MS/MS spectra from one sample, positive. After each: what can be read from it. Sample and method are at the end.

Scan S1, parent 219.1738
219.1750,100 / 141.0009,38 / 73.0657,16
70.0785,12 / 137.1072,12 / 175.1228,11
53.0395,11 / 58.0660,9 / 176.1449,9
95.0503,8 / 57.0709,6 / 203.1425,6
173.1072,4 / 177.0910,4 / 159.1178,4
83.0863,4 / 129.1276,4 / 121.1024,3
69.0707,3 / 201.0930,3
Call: Tentative composition C15H23O+. It comes off at 10.7 min. CE 30.

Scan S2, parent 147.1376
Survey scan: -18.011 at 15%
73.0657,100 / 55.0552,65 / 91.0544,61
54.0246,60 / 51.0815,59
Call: Ion C8H19O2+, likely [M+H]+ of C8H18O2; structure open. It comes off at 10.7 min. CE 30.

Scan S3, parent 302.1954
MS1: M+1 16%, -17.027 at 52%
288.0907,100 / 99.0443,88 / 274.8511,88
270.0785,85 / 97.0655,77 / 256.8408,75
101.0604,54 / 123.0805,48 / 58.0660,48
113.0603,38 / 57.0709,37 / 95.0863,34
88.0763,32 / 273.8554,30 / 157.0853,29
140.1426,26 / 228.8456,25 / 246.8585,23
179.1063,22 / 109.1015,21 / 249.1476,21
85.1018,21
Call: Ion formula C15H28NO5+; adduct and structure open. A better scan would help confirm this. It comes off at 10.7 min. CE 30.
Peak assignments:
123.0805 = C8H11O+
113.0603 = C6H9O2+
109.1015 = C8H13+
101.0604 = C5H9O2+
99.0443 = C5H7O2+
97.0655 = C6H9O+
95.0863 = C7H11+
85.1018 = C6H13+
57.0709 = C4H9+

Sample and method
Species: Homo sapiens
Instrument: Agilent 6545 QTOF
Preparation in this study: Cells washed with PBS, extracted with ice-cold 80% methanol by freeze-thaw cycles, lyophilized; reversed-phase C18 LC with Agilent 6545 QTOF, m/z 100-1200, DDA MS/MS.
Run details: extract: 80% methanol; material: breast cancer cells; strain: MDA-MB-231; genotype: control (empty vector); chromatography: Reversed phase; Agilent InfityLab Poroshell 120 SB-C18 (100 x 2.1mm, 2.7um)
Title: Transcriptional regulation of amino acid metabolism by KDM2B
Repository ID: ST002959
